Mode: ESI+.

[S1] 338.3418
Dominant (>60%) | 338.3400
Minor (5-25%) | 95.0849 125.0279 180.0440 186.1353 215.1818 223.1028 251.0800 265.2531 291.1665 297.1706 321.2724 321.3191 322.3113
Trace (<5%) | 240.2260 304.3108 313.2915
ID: Ion formula probably C22H44NO+. Observed at 426 s.

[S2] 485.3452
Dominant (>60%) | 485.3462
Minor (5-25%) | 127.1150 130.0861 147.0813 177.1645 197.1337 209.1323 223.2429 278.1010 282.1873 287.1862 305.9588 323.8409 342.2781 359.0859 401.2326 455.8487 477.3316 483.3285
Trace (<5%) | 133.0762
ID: Ion formula probably C27H49O7+. A better scan would help confirm this. Observed at 437 s.

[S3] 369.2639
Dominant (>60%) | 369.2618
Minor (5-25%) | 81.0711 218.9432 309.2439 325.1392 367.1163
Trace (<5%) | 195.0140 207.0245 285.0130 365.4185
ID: Ion formula probably C21H37O5+. Observed at 435 s.

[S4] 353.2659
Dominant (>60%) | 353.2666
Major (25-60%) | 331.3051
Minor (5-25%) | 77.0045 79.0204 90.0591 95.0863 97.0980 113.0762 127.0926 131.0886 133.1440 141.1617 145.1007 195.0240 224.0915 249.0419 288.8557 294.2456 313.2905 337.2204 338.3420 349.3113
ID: Ion formula C19H38NaO4+; adduct and structure open. This ion alone may not settle the call. Observed at 430 s.

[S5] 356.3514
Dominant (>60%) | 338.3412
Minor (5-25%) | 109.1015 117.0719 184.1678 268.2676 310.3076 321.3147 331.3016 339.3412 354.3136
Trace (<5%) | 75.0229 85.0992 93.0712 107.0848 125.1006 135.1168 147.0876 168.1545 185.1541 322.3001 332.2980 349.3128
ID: C22H46NO2+; most likely C22H45NO2 as [M+H]+. No structure assigned. Observed at 427 s.
Assigned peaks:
- m/z 107.0848 C8H11+
- m/z 109.1015 C8H13+
- m/z 135.1168 C10H15+
- m/z 321.3147 C22H41O+ (loss of H2O + NH3)
- m/z 338.3412 C22H44NO+ (loss of H2O)

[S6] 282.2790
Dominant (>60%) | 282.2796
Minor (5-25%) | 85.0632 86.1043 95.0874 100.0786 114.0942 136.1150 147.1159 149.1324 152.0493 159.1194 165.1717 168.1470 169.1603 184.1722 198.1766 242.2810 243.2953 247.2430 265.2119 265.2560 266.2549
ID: Ion formula probably C18H36NO+. Observed at 432 s.

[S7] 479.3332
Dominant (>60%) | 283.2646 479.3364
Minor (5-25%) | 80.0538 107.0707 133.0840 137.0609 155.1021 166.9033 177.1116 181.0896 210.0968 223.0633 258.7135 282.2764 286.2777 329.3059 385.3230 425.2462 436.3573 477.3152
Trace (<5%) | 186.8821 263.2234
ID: Ion formula probably C28H47O6+. A better scan would help confirm this. Observed at 439 s.

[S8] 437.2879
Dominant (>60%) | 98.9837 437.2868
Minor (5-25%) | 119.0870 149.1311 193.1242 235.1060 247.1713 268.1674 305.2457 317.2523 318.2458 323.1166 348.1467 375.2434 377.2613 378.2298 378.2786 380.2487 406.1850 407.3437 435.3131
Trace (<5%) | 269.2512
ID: Ion formula probably C25H41O6+. A better scan would help confirm this. Some main peaks are unassigned, so the spectrum may be mixed. Observed at 437 s.

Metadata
Species: Homo sapiens
MS platform: maXis
Study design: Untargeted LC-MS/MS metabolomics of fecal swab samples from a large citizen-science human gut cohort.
Clinical group: unhealthy (not otherwise specified)
Material: feces
Extract: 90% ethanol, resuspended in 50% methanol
Data set: AmericanGut3K dataset
